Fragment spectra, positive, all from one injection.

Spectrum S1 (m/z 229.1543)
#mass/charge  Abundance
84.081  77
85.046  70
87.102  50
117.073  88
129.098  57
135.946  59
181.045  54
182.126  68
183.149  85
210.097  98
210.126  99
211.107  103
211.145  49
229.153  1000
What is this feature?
Composition C11H21N2O3+; not identified further. A better scan would help confirm this. Retention time: 115 s.

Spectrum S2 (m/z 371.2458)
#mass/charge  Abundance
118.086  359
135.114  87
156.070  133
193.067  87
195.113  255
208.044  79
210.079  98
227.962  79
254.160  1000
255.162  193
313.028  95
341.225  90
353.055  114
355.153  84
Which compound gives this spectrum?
Low-mass fragments fit 118.086 C5H12NO2+. No confident formula. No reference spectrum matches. Retention time: 115 s.

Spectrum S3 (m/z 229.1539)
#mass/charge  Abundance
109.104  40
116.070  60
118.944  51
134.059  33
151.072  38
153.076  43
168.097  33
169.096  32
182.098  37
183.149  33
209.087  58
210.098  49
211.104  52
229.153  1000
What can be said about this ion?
Tentative composition C11H21N2O3+. A better scan would help confirm this. Retention time: 118 s.

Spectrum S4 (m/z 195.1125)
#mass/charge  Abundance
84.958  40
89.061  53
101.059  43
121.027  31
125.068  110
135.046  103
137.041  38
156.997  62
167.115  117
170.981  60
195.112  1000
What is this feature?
Tentative composition C10H15N2O2+. Another ion of the same compound would help confirm this. Retention time: 118 s.

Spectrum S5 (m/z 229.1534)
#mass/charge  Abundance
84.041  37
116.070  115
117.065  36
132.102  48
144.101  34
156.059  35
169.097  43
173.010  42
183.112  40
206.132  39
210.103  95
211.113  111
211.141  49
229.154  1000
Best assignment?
Tentative composition C11H21N2O3+. A better scan would help confirm this. Retention time: 119 s.

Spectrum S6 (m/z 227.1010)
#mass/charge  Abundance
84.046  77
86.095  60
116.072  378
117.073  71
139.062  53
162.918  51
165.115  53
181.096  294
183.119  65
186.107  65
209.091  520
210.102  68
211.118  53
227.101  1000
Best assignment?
Composition C10H15N2O4+; not identified further. A better scan would help confirm this. Retention time: 119 s.

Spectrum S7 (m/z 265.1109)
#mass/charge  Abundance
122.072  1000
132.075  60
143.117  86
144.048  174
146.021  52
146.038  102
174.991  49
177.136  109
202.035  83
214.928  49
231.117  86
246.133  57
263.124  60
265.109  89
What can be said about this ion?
Tentative composition C12H17N4OS+. Class: Diazines. Retention time: 121 s.
Peak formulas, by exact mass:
  m/z 265.109 C12H17N4OS+ (precursor)
  m/z 146.038 C4H8N3OS+
  m/z 144.048 C6H10NOS+
  m/z 122.072 C6H8N3+

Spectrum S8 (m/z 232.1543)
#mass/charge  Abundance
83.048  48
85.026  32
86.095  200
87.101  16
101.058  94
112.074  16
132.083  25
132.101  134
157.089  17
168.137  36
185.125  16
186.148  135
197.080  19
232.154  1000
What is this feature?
Composition C11H22NO4+; not identified further. Retention time: 122 s.

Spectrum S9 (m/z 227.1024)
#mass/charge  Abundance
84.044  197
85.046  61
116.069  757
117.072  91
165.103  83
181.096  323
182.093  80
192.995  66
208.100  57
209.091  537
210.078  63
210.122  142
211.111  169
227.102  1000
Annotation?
Composition C10H15N2O4+; not identified further. A better scan would help confirm this. Retention time: 122 s.

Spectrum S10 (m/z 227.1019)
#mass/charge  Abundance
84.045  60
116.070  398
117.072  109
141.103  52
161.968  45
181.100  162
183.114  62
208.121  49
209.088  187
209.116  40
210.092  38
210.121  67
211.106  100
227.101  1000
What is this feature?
Likely formula C10H14N2O4 ([M+H]+, ion C10H15N2O4+). Retention time: 123 s.

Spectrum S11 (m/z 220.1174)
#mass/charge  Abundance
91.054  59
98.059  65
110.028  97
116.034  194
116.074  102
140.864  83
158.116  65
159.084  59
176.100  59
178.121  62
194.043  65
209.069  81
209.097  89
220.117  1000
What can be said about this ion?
Likely formula C9H17NO5 ([M+H]+, ion C9H18NO5+). Retention time: 123 s.

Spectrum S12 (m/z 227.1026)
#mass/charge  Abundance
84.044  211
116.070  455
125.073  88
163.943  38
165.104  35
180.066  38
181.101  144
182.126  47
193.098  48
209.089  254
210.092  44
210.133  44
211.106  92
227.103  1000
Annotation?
Likely formula C10H14N2O4 ([M+H]+, ion C10H15N2O4+). Retention time: 124 s.

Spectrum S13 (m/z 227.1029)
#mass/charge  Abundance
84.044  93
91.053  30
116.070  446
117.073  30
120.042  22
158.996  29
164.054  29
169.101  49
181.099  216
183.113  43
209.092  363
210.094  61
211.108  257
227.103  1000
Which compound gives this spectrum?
Likely formula C10H14N2O4 ([M+H]+, ion C10H15N2O4+). Class: Carboxylic acids and derivatives. Retention time: 125 s.
Peak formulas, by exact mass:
  m/z 227.103 C10H15N2O4+ (precursor)
  m/z 209.092 C10H13N2O3+
  m/z 183.113 C9H15N2O2+
  m/z 116.070 C5H10NO2+
  m/z 91.053 C7H7+
  m/z 84.044 C4H6NO+
Possible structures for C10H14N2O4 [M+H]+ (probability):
  0.49 PyroGlu-Pro, O=C1CCC(C(=O)N2CCCC2C(=O)O)N1
  0.05 CC1=NC(C(=O)N2CCCC2C(=O)O)CO1
  0.03 Cyclo(Pro-Glu), O=C(O)CCC1NC(=O)C2CCCN2C1=O
  0.43 none of these

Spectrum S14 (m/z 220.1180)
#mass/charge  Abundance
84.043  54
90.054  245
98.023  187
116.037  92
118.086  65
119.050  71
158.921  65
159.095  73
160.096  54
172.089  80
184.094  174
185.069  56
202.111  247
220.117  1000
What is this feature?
Composition C9H18NO5+; not identified further. Retention time: 125 s.

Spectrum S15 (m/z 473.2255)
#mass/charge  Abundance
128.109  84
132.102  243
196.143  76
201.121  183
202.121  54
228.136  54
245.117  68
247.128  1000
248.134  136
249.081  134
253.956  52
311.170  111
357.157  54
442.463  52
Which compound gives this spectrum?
Losses from the precursor: C6H10O5 to 311.170. Low-mass fragments fit 132.102 C6H14NO2+. No confident formula. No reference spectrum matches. Retention time: 125 s.

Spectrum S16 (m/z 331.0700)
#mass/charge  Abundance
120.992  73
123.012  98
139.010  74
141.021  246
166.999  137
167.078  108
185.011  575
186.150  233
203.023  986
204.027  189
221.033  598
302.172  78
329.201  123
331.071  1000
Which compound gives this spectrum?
Reads as metal adduct ion. Retention time: 127 s.

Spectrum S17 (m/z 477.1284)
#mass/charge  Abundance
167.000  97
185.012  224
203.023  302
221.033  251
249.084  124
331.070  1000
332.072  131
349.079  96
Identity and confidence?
Reads as metal adduct ion. Retention time: 128 s.

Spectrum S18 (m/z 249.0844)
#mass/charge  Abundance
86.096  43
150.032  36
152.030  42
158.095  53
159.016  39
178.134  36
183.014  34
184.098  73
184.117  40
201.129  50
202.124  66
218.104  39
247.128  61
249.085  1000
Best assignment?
Composition C10H14N2NaO4+; not identified further. Another ion of the same compound would help confirm this. Retention time: 128 s.

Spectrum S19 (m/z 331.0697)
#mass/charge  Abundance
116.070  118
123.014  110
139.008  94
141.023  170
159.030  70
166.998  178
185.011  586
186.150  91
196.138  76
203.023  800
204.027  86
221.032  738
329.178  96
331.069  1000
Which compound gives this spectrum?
Reads as metal adduct ion. Retention time: 128 s.

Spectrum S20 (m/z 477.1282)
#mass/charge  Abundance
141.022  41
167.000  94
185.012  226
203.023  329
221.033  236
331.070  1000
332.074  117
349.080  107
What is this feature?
Reads as metal adduct ion. Retention time: 128 s.

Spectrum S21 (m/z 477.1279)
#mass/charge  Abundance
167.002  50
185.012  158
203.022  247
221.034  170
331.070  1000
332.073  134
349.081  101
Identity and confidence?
Reads as metal adduct ion. Retention time: 129 s.

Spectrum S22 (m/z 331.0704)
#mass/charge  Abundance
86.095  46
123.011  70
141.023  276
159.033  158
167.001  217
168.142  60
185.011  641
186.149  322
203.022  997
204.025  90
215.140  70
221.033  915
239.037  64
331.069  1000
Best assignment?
Ranked ion formulas (unconfirmed): C11H15N4O6S+ 0.35. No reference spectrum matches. Retention time: 129 s.

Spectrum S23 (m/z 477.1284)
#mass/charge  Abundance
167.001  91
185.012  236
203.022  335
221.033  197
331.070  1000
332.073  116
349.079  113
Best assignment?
Reads as metal adduct ion. Retention time: 130 s.

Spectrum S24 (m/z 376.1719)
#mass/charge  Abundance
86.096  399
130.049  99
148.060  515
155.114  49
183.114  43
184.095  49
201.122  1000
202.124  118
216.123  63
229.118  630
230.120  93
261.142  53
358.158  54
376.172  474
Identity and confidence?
Tentatively Asp-Leu-Glu, CC(C)CC(NC(=O)C(N)CC(=O)O)C(=O)NC(CCC(=O)O)C(=O)O or a related isomer (C15H25N3O8, [M+H]+). Retention time: 131 s.
Peak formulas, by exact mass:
  m/z 376.172 C15H26N3O8+ (precursor)
  m/z 229.118 C10H17N2O4+
  m/z 216.123 C10H18NO4+
  m/z 201.122 C9H17N2O3+
  m/z 184.095 C9H14NO3+
  m/z 148.060 C5H10NO4+
  m/z 130.049 C5H8NO3+
  m/z 86.096 C5H12N+
Possible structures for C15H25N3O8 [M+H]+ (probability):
  0.11 Asp-Ile-Glu, CCC(C)C(NC(=O)C(N)CC(=O)O)C(=O)NC(CCC(=O)O)C(=O)O
  0.09 Asp-Leu-Glu, CC(C)CC(NC(=O)C(N)CC(=O)O)C(=O)NC(CCC(=O)O)C(=O)O
  0.04 CC(C)CC(NC(=O)CC(N)C(=O)O)C(=O)NC(CCC(=O)O)C(=O)O (in silico)
  0.76 none of these

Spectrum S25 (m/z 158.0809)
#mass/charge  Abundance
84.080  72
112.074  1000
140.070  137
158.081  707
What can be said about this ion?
Tentative composition C7H12NO3+. May be an in-source fragment. Retention time: 131 s.
Peak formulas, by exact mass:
  m/z 158.081 C7H12NO3+ (precursor)
  m/z 140.070 C7H10NO2+
  m/z 112.074 C6H10NO+
  m/z 84.080 C5H10N+

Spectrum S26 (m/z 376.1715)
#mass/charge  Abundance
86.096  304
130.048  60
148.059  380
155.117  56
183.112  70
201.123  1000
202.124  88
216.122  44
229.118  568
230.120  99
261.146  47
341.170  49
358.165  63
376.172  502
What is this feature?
Tentatively Asp-Leu-Glu, CC(C)CC(NC(=O)C(N)CC(=O)O)C(=O)NC(CCC(=O)O)C(=O)O or a related isomer (C15H25N3O8, [M+H]+). Retention time: 132 s.
Peak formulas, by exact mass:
  m/z 376.172 C15H26N3O8+ (precursor)
  m/z 229.118 C10H17N2O4+
  m/z 216.122 C10H18NO4+
  m/z 201.123 C9H17N2O3+
  m/z 183.112 C9H15N2O2+
  m/z 148.059 C5H10NO4+
  m/z 86.096 C5H12N+
Possible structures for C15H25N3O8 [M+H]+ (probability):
  0.11 Asp-Ile-Glu, CCC(C)C(NC(=O)C(N)CC(=O)O)C(=O)NC(CCC(=O)O)C(=O)O
  0.09 Asp-Leu-Glu, CC(C)CC(NC(=O)C(N)CC(=O)O)C(=O)NC(CCC(=O)O)C(=O)O
  0.04 CC(C)CC(NC(=O)CC(N)C(=O)O)C(=O)NC(CCC(=O)O)C(=O)O (in silico)
  0.76 none of these

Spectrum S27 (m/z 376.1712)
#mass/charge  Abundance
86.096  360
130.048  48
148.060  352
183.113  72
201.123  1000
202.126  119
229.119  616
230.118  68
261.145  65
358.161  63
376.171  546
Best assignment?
Tentatively Asp-Leu-Glu, CC(C)CC(NC(=O)C(N)CC(=O)O)C(=O)NC(CCC(=O)O)C(=O)O or a related isomer (C15H25N3O8, [M+H]+). Retention time: 133 s.
Peak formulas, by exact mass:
  m/z 376.171 C15H26N3O8+ (precursor)
  m/z 358.161 C15H24N3O7+
  m/z 261.145 C11H21N2O5+
  m/z 230.118 C14H16NO2+
  m/z 229.119 C10H17N2O4+
  m/z 201.123 C9H17N2O3+
  m/z 183.113 C9H15N2O2+
  m/z 148.060 C5H10NO4+
  m/z 86.096 C5H12N+
Possible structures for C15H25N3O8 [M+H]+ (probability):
  0.11 Asp-Ile-Glu, CCC(C)C(NC(=O)C(N)CC(=O)O)C(=O)NC(CCC(=O)O)C(=O)O
  0.09 Asp-Leu-Glu, CC(C)CC(NC(=O)C(N)CC(=O)O)C(=O)NC(CCC(=O)O)C(=O)O
  0.04 CC(C)CC(NC(=O)CC(N)C(=O)O)C(=O)NC(CCC(=O)O)C(=O)O (in silico)
  0.76 none of these

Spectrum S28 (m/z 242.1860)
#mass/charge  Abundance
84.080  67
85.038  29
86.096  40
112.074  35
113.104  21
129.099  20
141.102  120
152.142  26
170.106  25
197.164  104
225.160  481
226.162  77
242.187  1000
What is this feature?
Likely formula C12H23N3O2 ([M+H]+, ion C12H24N3O2+). Retention time: 134 s.
Peak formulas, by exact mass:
  m/z 242.187 C12H24N3O2+ (precursor)
  m/z 225.160 C12H21N2O2+
  m/z 197.164 C11H21N2O+
  m/z 141.102 C7H13N2O+
  m/z 86.096 C5H12N+
  m/z 84.080 C5H10N+
Possible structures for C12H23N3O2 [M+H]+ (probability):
  0.40 3-(4-aminobutyl)-6-(2-methylpropyl)piperazine-2,5-dione, CC(C)CC1NC(=O)C(CCCCN)NC1=O
  0.10 3-(4-aminobutyl)-6-[(2S)-butan-2-yl]piperazine-2,5-dione, CCC(C)C1NC(=O)C(CCCCN)NC1=O (in silico)
  0.50 none of these

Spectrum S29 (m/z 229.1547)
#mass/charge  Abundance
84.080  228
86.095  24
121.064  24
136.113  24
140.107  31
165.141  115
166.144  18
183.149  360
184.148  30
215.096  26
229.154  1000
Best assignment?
Likely formula C11H20N2O3 ([M+H]+, ion C11H21N2O3+). Retention time: 134 s.
Peak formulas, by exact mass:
  m/z 229.154 C11H21N2O3+ (precursor)
  m/z 183.149 C10H19N2O+
  m/z 140.107 C8H14NO+
  m/z 121.064 C8H9O+
  m/z 84.080 C5H10N+

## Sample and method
Source: Homo sapiens
Acquired on: maXis
Study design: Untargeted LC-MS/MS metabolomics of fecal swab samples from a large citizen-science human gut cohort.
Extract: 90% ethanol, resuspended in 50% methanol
Clinical group: unhealthy (not otherwise specified)
Material: feces
Data set: AmericanGut3K dataset
Accession: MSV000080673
